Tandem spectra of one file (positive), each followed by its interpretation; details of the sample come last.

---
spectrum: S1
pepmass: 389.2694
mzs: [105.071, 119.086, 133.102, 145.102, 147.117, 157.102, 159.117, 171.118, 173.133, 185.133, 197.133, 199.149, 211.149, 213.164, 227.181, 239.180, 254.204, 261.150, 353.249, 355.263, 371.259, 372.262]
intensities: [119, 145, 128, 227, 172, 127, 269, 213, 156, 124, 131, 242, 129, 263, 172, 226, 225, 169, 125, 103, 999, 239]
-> Tentatively CC(CCC(=O)OO)C1CCC2C3C(O)CC4CC(O)CCC4(C)C3CC(O)C12C or a related isomer (C24H40O6, [M+H-2H2O]+). Likely class: Steroids and steroid derivatives. RT 282 s.
Possible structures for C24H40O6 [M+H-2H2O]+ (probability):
CC(CCC(=O)OO)C1CCC2C3C(O)CC4CC(O)CCC4(C)C3CC(O)C12C, p=18%
alpha-Phocaecholic acid, CC(CC(O)C(=O)O)C1CCC2C3C(O)CC4CC(O)CCC4(C)C3CC(O)C12C, p=14%
CC(CCC(=O)O)C1(O)CCC2C3C(O)CC4CC(O)CCC4(C)C3CC(O)C21C, p=5%
not listed, p=63%
Fragment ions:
105.071 = C8H9+
119.086 = C9H11+
133.102 = C10H13+
145.102 = C11H13+
147.117 = C11H15+
157.102 = C12H13+
159.117 = C12H15+
171.118 = C13H15+
173.133 = C13H17+
185.133 = C14H17+
197.133 = C15H17+
199.149 = C15H19+
211.149 = C16H19+
213.164 = C16H21+
227.181 = C17H23+
239.180 = C18H23+
254.204 = C19H26+•
261.150 = C16H21O3+
353.249 = C24H33O2+ (loss of 2 H2O)
371.259 = C24H35O3+ (loss of H2O)

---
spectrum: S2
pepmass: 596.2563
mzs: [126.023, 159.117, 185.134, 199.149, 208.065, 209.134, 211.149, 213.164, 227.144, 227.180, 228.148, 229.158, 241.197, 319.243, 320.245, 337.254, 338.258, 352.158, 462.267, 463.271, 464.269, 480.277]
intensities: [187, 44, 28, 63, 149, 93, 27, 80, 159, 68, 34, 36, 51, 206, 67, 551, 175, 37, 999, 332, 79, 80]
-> Tentatively 3-Sulfocholyltaurine, CC(CCC(=O)NCCS(=O)(=O)O)C1CCC2C3C(O)CC4CC(OS(=O)(=O)O)CCC4(C)C3CC(O)C12C or a related isomer (C26H45NO10S2, [M+H]+). Likely class: Steroids and steroid derivatives. RT 245 s.
Possible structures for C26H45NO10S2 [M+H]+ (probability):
3-Sulfocholyltaurine, CC(CCC(=O)NCCS(=O)(=O)O)C1CCC2C3C(O)CC4CC(OS(=O)(=O)O)CCC4(C)C3CC(O)C12C, p=40%
CC(CCC(=O)NCCS(=O)(=O)O)C1CCC2C3C(OS(=O)(=O)O)CC4CC(O)CCC4(C)C3CC(O)C12C, p=13%
CC(CCC(=O)NCCS(=O)(=O)O)C1CCC2C3C(OS(=O)(=O)O)C(O)C4CC(O)CCC4(C)C3CCC12C, p=6%
not listed, p=41%
Fragment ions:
126.023 = C2H8NO3S+
159.117 = C12H15+
199.149 = C15H19+
208.065 = C7H14NO4S+
209.134 = C16H17+
213.164 = C16H21+
227.144 = C16H19O+
227.180 = C17H23+
241.197 = C18H25+
319.243 = C24H31+
337.254 = C24H33O+

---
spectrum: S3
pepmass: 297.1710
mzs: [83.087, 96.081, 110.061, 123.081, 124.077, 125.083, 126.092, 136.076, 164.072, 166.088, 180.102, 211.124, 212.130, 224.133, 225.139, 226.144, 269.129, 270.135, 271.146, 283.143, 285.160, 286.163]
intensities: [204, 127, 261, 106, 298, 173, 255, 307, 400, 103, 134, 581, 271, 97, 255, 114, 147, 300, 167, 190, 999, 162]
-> Ion formula probably C16H25O5+. A better scan would help confirm this. Much of the strong signal is not assigned to this ion. RT 258 s.

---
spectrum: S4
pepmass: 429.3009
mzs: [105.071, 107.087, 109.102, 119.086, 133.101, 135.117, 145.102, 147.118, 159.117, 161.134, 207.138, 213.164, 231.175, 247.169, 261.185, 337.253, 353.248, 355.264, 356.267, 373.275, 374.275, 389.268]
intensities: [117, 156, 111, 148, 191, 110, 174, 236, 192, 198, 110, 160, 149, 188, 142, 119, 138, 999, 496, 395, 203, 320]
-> Ion formula C27H41O4+; adduct and structure open. A better scan would help confirm this. RT 317 s.
Fragment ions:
105.071 = C8H9+
107.087 = C8H11+
109.102 = C8H13+
119.086 = C9H11+
133.101 = C10H13+
135.117 = C10H15+
145.102 = C11H13+
147.118 = C11H15+
159.117 = C12H15+
161.134 = C12H17+
207.138 = C13H19O2+
213.164 = C16H21+
231.175 = C16H23O+
337.253 = C24H33O+ (loss of C3H8O3)
353.248 = C24H33O2+ (loss of C3H8O2)
355.264 = C24H35O2+ (loss of C3H6O2)
373.275 = C24H37O3+ (loss of C3H4O)

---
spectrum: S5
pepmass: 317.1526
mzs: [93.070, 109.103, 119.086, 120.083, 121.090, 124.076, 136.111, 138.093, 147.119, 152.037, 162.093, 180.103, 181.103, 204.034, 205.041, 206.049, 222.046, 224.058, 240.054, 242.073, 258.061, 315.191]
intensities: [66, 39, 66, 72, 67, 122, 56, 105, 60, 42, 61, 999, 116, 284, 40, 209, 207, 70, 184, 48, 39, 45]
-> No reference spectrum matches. No formula scored well. Small ions: 119.086 C9H11+, 93.070 C7H9+. RT 328 s.

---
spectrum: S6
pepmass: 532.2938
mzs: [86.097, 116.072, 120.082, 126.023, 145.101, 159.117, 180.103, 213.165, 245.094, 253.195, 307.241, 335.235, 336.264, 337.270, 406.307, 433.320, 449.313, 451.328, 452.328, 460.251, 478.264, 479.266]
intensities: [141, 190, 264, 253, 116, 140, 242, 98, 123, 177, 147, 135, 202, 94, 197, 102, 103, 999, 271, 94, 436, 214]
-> Ion formula C26H46NO8S+; adduct and structure open. A better scan would help confirm this. RT 258 s.

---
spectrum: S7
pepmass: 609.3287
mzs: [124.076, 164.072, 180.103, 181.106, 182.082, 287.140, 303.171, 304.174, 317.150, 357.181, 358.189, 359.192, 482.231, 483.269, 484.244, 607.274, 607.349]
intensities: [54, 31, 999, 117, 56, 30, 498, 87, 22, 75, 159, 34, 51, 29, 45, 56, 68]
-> Likely formula C33H44N4O7 ([M+H]+, ion C33H45N4O7+). Likely class: Tetrapyrroles and derivatives. RT 275 s.
Possible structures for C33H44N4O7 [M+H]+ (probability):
CCC1=C(C)C(Cc2[nH]c(Cc3[nH]c(CC4NC(=O)C(C)=C4CCO)c(C)c3CCC(=O)O)c(CCC(=O)O)c2C)NC1=O, p=30%
CC=C1C(=O)NC(Cc2[nH]c(Cc3[nH]c(=CC4NC(=O)C(C)C4CC)c(=CO)c3CCC(=O)O)c(CCC(=O)O)c2C)C1C, p=4%
CCC1C(=O)NC(Cc2[nH]c(Cc3[nH]c(C=C4NC(=O)C(C)C4CC)c(C)c3CCC(=O)O)c(CCC(=O)O)c2C)C1=CO, p=4%
not listed, p=62%
Fragment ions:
124.076 = C7H10NO+
180.103 = C10H14NO2+
182.082 = C9H12NO3+
303.171 = C17H23N2O3+
357.181 = C20H25N2O4+
358.189 = C17H28NO7+
482.231 = C26H32N3O6+

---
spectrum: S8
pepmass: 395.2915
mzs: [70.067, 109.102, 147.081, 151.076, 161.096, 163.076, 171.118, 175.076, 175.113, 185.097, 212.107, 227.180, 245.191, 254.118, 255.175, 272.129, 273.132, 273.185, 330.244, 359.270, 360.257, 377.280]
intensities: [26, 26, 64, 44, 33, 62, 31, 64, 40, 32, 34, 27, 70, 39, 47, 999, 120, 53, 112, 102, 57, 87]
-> Ion formula C22H39N2O4+; adduct and structure open. A better scan would help confirm this. Much of the strong signal is not assigned to this ion. RT 292 s.

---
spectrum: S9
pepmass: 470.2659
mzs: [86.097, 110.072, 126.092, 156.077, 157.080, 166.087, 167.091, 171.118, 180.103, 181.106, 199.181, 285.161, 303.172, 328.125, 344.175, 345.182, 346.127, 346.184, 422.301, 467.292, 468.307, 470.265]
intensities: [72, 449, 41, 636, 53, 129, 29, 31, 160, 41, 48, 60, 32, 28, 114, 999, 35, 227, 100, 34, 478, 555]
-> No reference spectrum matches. No formula scored well. Small ions: 156.077 C6H10N3O2+, 86.097 C5H12N+. RT 246 s.

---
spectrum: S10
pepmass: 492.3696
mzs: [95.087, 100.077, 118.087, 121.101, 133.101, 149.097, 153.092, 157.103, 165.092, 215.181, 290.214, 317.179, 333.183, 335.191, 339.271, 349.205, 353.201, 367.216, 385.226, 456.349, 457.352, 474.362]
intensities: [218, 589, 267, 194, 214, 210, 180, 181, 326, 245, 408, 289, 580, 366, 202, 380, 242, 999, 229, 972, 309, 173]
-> Ion formula probably C29H50NO5+. Likely class: Steroids and steroid derivatives. RT 344 s.
Possible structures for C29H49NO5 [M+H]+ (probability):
CCOC(=O)CCNC(=O)CCC(C)C1CCC2C3C(O)CC4CC(O)CCC4(C)C3CCC12C, p=6%
CCC(NC(=O)CCC(C)C1CCC2C3C(O)CC4CC(O)CCC4(C)C3CCC12C)C(=O)OC, p=3%
CC(CCC(=O)NCCCCC(=O)O)C1CCC2C3CCC4CC(O)CCC4(C)C3CC(O)C12C (in silico), p=3%
not listed, p=88%
Fragment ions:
95.087 = C7H11+
100.077 = C5H10NO+
118.087 = C5H12NO2+
121.101 = C9H13+
133.101 = C10H13+
149.097 = C10H13O+
153.092 = C9H13O2+
157.103 = C12H13+
165.092 = C10H13O2+
215.181 = C16H23+
290.214 = C18H28NO2+
456.349 = C29H46NO3+ (loss of 2 H2O)
474.362 = C29H48NO4+ (loss of H2O)

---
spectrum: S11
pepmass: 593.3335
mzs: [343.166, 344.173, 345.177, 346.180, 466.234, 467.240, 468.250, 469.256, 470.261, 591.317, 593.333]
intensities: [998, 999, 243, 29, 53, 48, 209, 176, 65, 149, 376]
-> Likely formula C33H44N4O6 ([M+H]+, ion C33H45N4O6+). Likely class: Tetrapyrroles and derivatives. RT 258 s.
Possible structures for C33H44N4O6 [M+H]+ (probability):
CCC1=C(C)C(=O)NC1CC1=NC(=Cc2[nH]c(CC3NC(=O)C(CC)C3C)c(C)c2CCC(=O)O)C(CCC(=O)O)=C1C (in silico), p=12%
CCC=C(C)C(Cc1[nH]c(C=C2N=C(CC3NC(=O)C(C)=C3CC)C(C)=C2CCC(=O)O)c(CCC(=O)O)c1C)NC=O, p=4%
not listed, p=84%
Fragment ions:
343.166 = C19H23N2O4+
344.173 = C19H24N2O4+•
466.234 = C26H32N3O5+
468.250 = C26H34N3O5+
593.333 = C33H45N4O6+ (precursor)

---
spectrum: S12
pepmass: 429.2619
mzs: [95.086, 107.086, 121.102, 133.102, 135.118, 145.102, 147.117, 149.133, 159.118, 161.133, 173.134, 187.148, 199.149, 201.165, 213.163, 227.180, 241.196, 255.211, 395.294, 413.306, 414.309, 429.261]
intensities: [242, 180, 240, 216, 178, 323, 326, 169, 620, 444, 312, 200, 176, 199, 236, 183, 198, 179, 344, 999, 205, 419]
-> Likely formula C24H38O5 ([M+Na]+, ion C24H38NaO5+). Likely class: Steroids and steroid derivatives. RT 302 s.
Possible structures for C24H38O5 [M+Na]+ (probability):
3alpha,6beta,7beta-Trihydroxy-5beta-chol-22-en-24-oic Acid, CC(C=CC(=O)O)C1CCC2C3C(O)C(O)C4CC(O)CCC4(C)C3CCC12C, p=7%
3-Dehydrocholic acid, CC(CCC(=O)O)C1CCC2C3C(O)CC4CC(=O)CCC4(C)C3CC(O)C12C, p=6%
not listed, p=87%
Fragment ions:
95.086 = C7H11+
107.086 = C8H11+
121.102 = C9H13+
133.102 = C10H13+
135.118 = C10H15+
145.102 = C11H13+
147.117 = C11H15+
149.133 = C11H17+
159.118 = C12H15+
161.133 = C12H17+
173.134 = C13H17+
199.149 = C15H19+
201.165 = C15H21+
227.180 = C17H23+
241.196 = C18H25+
429.261 = C24H38NaO5+ (precursor)

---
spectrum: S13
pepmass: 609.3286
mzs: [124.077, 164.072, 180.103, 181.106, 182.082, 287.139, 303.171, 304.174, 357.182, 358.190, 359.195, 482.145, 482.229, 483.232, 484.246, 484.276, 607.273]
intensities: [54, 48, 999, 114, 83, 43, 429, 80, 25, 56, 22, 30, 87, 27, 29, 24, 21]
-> Likely formula C33H44N4O7 ([M+H]+, ion C33H45N4O7+). Likely class: Tetrapyrroles and derivatives. RT 276 s.
Possible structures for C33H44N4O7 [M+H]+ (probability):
CCC1=C(C)C(Cc2[nH]c(Cc3[nH]c(CC4NC(=O)C(C)=C4CCO)c(C)c3CCC(=O)O)c(CCC(=O)O)c2C)NC1=O, p=30%
CC=C1C(=O)NC(Cc2[nH]c(Cc3[nH]c(=CC4NC(=O)C(C)C4CC)c(=CO)c3CCC(=O)O)c(CCC(=O)O)c2C)C1C, p=4%
CCC1C(=O)NC(Cc2[nH]c(Cc3[nH]c(C=C4NC(=O)C(C)C4CC)c(C)c3CCC(=O)O)c(CCC(=O)O)c2C)C1=CO, p=4%
not listed, p=62%
Fragment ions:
124.077 = C7H10NO+
164.072 = C9H10NO2+
180.103 = C10H14NO2+
182.082 = C9H12NO3+
287.139 = C16H19N2O3+
303.171 = C17H23N2O3+
358.190 = C17H28NO7+
482.229 = C26H32N3O6+

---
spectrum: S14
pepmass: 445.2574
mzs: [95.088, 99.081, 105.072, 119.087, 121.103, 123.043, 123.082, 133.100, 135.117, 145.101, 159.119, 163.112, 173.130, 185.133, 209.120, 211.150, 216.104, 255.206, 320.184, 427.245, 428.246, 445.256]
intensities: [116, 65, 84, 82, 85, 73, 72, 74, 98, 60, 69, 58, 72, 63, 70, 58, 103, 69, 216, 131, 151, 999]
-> Ion formula C24H38NaO6+; adduct and structure open. A better scan would help confirm this. RT 315 s.

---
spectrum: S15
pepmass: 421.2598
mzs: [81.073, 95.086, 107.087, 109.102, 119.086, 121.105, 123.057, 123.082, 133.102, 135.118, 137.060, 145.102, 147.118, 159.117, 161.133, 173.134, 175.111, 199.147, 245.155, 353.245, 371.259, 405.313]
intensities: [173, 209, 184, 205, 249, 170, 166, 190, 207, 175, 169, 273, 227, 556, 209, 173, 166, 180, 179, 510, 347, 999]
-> Ion formula probably C24H37O6+. RT 304 s.

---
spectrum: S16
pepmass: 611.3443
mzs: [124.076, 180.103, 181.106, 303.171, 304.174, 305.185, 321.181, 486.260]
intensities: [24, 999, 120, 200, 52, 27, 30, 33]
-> Likely formula C33H46N4O7 ([M+H]+, ion C33H47N4O7+). Likely class: Tetrapyrroles and derivatives. RT 284 s.
Fragment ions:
180.103 = C10H14NO2+
303.171 = C17H23N2O3+

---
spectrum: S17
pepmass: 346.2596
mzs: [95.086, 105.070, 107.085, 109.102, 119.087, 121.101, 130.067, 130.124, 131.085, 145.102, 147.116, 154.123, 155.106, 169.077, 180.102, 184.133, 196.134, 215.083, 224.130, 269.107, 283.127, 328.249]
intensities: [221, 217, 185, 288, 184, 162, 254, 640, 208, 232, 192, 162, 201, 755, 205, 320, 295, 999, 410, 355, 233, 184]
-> Ion formula probably C18H36NO5+. RT 247 s.

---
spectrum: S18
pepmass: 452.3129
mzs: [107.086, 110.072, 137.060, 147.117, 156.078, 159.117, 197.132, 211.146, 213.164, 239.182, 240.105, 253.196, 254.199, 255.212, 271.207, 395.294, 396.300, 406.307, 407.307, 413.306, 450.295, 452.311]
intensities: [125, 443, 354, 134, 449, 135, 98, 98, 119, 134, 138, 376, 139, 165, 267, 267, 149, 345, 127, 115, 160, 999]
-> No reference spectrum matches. Candidate ion formulas, none certain: C24H42N3O5+ 0.84. Top candidate: [M+H]+ of C24H41N3O5. Assuming C24H42N3O5+: main product ions: 413.306 C22H41N2O5+, 406.307 C23H40N3O3+, 395.294 C22H39N2O4+, 271.207 C19H27O+, 255.212 C19H27+, 239.182 C18H23+, 213.164 C16H21+, 211.146 C11H19N2O2+, 197.132 C15H17+, 159.117 C12H15+, 156.078 C6H10N3O2+, 147.117 C11H15+, 137.060 C8H9O2+, 110.072 C5H8N3+, 107.086 C8H11+. RT 267 s.

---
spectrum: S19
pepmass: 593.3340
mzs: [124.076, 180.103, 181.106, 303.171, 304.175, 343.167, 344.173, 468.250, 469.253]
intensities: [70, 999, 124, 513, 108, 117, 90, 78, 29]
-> Tentatively Urobilinogen, CCC1=C(C)C(Cc2[nH]c(Cc3[nH]c(CC4NC(=O)C(C)=C4CC)c(C)c3CCC(=O)O)c(CCC(=O)O)c2C)NC1=O (C33H44N4O6, [M+H]+). Likely class: Tetrapyrroles and derivatives. RT 324 s.
Possible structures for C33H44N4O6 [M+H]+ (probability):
Urobilinogen, CCC1=C(C)C(Cc2[nH]c(Cc3[nH]c(CC4NC(=O)C(C)=C4CC)c(C)c3CCC(=O)O)c(CCC(=O)O)c2C)NC1=O, p=69%
CCC1=C(C)C(Cc2[nH]c(Cc3[nH]c(CC4NC(=O)C(CC)=C4C)c(C)c3CCC(=O)O)c(CCC(=O)O)c2C)NC1=O, p=6%
not listed, p=25%
Fragment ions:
124.076 = C7H10NO+
180.103 = C10H14NO2+
303.171 = C17H23N2O3+
343.167 = C19H23N2O4+
468.250 = C26H34N3O5+

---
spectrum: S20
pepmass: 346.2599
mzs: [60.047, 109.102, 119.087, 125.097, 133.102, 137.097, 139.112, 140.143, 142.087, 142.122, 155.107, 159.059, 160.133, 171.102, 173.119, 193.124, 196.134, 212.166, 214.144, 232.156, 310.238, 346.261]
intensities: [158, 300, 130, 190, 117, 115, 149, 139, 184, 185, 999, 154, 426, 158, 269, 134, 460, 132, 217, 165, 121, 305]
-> Likely formula C18H35NO5 ([M+H]+, ion C18H36NO5+). RT 253 s.
Fragment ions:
109.102 = C8H13+
119.087 = C9H11+
125.097 = C8H13O+
133.102 = C10H13+
137.097 = C9H13O+
139.112 = C9H15O+
140.143 = C9H18N+
142.087 = C7H12NO2+
155.107 = C9H15O2+
160.133 = C8H18NO2+
171.102 = C9H15O3+
173.119 = C9H17O3+
212.166 = C12H22NO2+
214.144 = C11H20NO3+
232.156 = C11H22NO4+
310.238 = C18H32NO3+ (loss of 2 H2O)
346.261 = C18H36NO5+ (precursor)

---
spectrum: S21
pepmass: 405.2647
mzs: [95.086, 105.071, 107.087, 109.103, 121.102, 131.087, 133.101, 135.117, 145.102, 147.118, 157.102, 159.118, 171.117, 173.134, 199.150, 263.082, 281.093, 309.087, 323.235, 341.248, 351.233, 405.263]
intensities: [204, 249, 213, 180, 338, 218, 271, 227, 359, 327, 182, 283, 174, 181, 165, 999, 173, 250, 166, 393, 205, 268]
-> Likely formula C24H36O5 ([M+H]+, ion C24H37O5+). Likely class: Steroids and steroid derivatives. A better scan would help confirm this. RT 314 s.
Possible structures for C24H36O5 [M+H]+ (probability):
6,7-diketolithocholic acid, CC(CCC(=O)O)C1CCC2C3C(=O)C(=O)C4CC(O)CCC4(C)C3CCC12C, p=4%
CC(CCC(=O)O)C1CCC2C3CCC4CC(O)C(=O)C(=O)C4(C)C3CCC12C, p=4%
2beta,3beta-Dihydroxy-6-oxo-5alpha-chol-7-en-24-oic acid, CC(CCC(=O)O)C1CCC2C3=CC(=O)C4CC(O)C(O)CC4(C)C3CCC21C, p=4%
not listed, p=88%
Fragment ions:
95.086 = C7H11+
105.071 = C8H9+
107.087 = C8H11+
121.102 = C9H13+
133.101 = C10H13+
135.117 = C10H15+
145.102 = C11H13+
147.118 = C11H15+
157.102 = C12H13+
159.118 = C12H15+
173.134 = C13H17+
199.150 = C15H19+
341.248 = C23H33O2+ (loss of CH2O2 + H2O)
351.233 = C24H31O2+ (loss of 3 H2O)
405.263 = C24H37O5+ (precursor)

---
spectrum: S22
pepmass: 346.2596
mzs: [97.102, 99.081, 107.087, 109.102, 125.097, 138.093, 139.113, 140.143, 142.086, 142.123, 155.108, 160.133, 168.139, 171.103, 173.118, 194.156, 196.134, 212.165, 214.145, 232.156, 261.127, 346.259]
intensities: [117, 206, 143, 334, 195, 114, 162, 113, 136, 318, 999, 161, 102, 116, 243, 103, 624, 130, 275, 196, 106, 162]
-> Likely formula C18H35NO5 ([M+H]+, ion C18H36NO5+). RT 251 s.
Fragment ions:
97.102 = C7H13+
99.081 = C6H11O+
107.087 = C8H11+
109.102 = C8H13+
125.097 = C8H13O+
138.093 = C8H12NO+
139.113 = C9H15O+
142.086 = C7H12NO2+
142.123 = C8H16NO+
155.108 = C9H15O2+
160.133 = C8H18NO2+
168.139 = C10H18NO+
171.103 = C9H15O3+
173.118 = C9H17O3+
212.165 = C12H22NO2+
214.145 = C11H20NO3+
232.156 = C11H22NO4+
346.259 = C18H36NO5+ (precursor)

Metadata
Species: Mus musculus
MS platform: maXis
Preparation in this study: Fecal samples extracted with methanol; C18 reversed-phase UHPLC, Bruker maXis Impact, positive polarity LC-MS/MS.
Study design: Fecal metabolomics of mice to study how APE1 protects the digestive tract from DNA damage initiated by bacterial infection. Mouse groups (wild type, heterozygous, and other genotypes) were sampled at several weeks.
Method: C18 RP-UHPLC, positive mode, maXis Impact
Material: feces
Extract: methanol
Title: SEED Mouse Fecal
